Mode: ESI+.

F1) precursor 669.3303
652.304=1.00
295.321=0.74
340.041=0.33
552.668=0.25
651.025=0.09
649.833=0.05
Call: No annotation. RT 4815 s.

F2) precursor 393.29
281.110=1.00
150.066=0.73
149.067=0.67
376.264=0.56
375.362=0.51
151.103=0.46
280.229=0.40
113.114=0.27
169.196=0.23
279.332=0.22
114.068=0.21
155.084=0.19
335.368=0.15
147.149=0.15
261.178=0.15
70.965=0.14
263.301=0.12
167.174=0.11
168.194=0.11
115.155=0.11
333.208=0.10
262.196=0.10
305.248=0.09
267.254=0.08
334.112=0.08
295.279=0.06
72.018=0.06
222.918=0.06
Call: Low-mass fragments fit 147.149 C7H19N2O+. RT 4957 s.

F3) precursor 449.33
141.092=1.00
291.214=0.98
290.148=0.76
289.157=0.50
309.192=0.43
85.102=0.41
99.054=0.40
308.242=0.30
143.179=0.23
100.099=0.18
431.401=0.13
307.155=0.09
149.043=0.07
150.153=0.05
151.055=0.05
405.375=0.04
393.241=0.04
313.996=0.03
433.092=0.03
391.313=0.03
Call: Low-mass fragments fit 143.179 C10H23+, 99.054 C4H7N2O+. RT 5138 s.

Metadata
Organism or sample type: Homo sapiens
Acquired on: LTQ Orbitrap Velos
Sample metadata: method: lipidomics, positive mode, HSS T3 column, LTQ Orbitrap Velos; treatment: mock infection; extract: MPLEx chloroform phase (lipids); material: primary human microvascular endothelial cells; time: 0 h
Study: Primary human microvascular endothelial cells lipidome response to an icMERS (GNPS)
Tags: omics, lipidomics, MERS-CoV
